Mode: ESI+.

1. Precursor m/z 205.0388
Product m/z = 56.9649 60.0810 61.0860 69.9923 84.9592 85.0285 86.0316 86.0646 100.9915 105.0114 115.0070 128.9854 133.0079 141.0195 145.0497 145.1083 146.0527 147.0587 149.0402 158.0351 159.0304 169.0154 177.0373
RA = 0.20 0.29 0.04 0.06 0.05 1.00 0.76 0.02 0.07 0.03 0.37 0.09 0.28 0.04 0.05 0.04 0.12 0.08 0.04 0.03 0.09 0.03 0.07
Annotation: Ion formula probably C7H10ClN2O3+. Retention time: 114 s.

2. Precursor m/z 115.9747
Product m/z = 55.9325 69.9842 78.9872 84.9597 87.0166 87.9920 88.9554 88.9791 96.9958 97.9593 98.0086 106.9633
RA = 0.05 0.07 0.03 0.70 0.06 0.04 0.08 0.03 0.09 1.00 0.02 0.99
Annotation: Reads as inorganic or metal-containing ion. (p = 0.80). Retention time: 23 s.

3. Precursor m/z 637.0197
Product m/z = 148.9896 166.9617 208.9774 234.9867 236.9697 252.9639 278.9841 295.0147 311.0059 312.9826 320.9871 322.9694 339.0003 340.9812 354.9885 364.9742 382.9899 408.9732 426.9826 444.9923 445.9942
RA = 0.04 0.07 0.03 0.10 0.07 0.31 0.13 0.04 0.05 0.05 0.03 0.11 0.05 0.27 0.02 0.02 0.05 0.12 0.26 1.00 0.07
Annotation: Reads as inorganic or metal-containing ion. (p = 0.80). Retention time: 139 s.

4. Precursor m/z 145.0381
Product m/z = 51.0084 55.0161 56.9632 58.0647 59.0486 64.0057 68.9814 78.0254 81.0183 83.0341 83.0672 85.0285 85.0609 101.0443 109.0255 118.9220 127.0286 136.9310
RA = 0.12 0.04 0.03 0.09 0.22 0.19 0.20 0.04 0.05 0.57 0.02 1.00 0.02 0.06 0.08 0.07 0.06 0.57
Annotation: No confident match or formula. Retention time: 112 s.

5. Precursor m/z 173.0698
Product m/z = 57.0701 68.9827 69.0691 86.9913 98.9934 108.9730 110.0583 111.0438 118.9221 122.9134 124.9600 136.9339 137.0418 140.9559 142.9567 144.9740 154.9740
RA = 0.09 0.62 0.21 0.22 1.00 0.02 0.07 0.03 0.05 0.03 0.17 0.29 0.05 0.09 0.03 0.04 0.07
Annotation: Unassigned. Retention time: 225 s.

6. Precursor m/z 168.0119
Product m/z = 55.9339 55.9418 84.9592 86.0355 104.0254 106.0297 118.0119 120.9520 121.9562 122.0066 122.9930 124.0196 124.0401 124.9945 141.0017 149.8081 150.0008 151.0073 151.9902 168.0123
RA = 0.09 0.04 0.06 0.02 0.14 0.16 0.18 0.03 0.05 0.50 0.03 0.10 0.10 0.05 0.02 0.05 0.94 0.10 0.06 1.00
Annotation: Losses from the precursor: H2O to 150.0008, CH2O2 to 122.0066. Ranked ion formulas (unconfirmed): C7H6NO2S+ (score 0.92, explains 49%). The first would be C7H5NO2S as [M+H]+. If C7H6NO2S+: main product ions: 150.0008 C7H4NOS+, 124.0401 C6H6NO2+, 122.0066 C6H4NS+, 106.0297 C6H4NO+. Retention time: 174 s.

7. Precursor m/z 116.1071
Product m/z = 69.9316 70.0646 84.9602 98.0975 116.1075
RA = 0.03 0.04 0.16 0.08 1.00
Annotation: Composition C6H14NO+; not identified further. Retention time: 91 s.

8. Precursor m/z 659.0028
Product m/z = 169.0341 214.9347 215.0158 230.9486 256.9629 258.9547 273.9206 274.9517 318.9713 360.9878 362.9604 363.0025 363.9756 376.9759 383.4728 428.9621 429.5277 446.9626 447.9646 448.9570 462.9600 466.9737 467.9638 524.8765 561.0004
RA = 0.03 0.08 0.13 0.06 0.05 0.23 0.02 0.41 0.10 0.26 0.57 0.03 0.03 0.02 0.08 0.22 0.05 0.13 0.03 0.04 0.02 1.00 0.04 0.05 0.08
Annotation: Reads as inorganic or metal-containing ion. (p = 0.80). Retention time: 145 s.

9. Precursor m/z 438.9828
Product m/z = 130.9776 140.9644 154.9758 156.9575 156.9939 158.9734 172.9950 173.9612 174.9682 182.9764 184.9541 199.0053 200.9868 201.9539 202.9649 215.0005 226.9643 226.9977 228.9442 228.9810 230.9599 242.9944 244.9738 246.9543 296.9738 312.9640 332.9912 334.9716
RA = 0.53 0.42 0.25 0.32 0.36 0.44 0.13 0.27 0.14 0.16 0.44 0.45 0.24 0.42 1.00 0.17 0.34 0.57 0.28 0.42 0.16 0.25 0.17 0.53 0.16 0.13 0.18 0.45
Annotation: Reads as inorganic or metal-containing ion. (p = 0.80). Retention time: 143 s.

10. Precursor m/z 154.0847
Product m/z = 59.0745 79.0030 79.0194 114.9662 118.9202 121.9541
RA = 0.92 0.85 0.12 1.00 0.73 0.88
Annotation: Ion formula probably C6H13NNaO2+. Another ion of the same compound would help confirm this. Some main peaks are unassigned, so the spectrum may be mixed. Retention time: 165 s.

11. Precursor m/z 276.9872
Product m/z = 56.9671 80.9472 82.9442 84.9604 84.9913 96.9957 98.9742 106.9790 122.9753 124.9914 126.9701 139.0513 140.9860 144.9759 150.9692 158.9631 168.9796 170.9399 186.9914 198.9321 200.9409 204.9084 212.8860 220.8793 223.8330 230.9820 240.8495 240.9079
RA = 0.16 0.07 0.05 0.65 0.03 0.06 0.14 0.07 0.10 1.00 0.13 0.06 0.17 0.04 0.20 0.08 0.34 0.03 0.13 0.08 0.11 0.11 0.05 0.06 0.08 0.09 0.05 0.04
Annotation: Reads as inorganic or metal-containing ion. (p = 0.80). Retention time: 134 s.

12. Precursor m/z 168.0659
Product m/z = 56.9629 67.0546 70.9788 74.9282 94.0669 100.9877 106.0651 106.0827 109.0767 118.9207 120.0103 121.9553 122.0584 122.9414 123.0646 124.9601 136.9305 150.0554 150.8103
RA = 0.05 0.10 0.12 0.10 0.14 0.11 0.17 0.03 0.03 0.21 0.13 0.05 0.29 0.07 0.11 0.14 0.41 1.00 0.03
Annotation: C8H10NO3+; most likely C8H9NO3 as [M+H]+. No structure assigned. Retention time: 125 s.

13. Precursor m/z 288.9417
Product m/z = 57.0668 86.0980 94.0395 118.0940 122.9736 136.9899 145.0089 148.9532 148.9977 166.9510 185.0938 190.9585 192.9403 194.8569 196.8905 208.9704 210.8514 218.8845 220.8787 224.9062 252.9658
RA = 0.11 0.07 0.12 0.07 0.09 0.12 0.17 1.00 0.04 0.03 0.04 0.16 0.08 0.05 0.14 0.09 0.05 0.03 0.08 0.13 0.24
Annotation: Losses from the precursor: HCl to 252.9658. Retention time: 154 s.

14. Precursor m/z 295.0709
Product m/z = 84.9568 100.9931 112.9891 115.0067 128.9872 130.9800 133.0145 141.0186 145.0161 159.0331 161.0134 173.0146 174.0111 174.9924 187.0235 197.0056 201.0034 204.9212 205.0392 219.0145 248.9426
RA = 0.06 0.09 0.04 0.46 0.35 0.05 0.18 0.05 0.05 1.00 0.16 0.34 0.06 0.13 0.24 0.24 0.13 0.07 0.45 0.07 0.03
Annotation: Reads as calcium adduct ion (CaC9H19O8+). (p = 0.60). Retention time: 114 s.

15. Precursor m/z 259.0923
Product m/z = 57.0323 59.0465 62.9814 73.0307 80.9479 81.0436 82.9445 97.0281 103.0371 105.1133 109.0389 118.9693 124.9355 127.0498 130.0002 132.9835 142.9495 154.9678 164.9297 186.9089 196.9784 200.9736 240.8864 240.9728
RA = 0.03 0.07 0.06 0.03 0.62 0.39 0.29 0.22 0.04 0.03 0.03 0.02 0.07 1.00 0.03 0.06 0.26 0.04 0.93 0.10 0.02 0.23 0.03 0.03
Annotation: Losses from the precursor: C5H8O4 to 127.0498. Retention time: 99 s.

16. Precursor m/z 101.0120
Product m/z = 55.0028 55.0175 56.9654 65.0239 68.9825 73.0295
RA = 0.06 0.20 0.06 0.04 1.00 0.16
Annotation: Not annotated. Retention time: 171 s.

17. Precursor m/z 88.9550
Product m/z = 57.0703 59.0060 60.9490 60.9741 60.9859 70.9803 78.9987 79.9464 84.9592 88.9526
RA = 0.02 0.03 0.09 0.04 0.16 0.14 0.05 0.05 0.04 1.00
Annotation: Reads as inorganic or metal-containing ion. (p = 0.80). Retention time: 181 s.

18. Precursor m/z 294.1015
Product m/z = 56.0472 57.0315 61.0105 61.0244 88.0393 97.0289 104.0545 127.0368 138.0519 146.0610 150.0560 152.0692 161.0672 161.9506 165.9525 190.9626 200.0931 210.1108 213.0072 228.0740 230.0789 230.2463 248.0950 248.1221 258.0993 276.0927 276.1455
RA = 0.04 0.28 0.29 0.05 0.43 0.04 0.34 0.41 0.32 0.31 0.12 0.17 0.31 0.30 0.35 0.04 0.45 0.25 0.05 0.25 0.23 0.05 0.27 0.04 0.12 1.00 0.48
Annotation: Losses from the precursor: CH2O2 to 248.0950. Retention time: 145 s.

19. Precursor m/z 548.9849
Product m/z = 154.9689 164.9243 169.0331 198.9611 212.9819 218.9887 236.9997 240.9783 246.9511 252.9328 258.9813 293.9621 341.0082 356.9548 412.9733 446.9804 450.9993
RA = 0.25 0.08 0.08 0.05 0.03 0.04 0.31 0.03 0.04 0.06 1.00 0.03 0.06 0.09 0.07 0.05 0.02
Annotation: Reads as inorganic or metal-containing ion. (p = 0.80). Retention time: 143 s.

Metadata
Species: Mus musculus
Instrument: 6545 Q-TOF LC/MS
Extract: chloroform-methanol-water (1:3:1)
Latitude and longitude as deposited: 40.00 N, 83.02 W
Treatment: untreated
Health: healthy
Material: bronchoalveolar lavage fluid
Project: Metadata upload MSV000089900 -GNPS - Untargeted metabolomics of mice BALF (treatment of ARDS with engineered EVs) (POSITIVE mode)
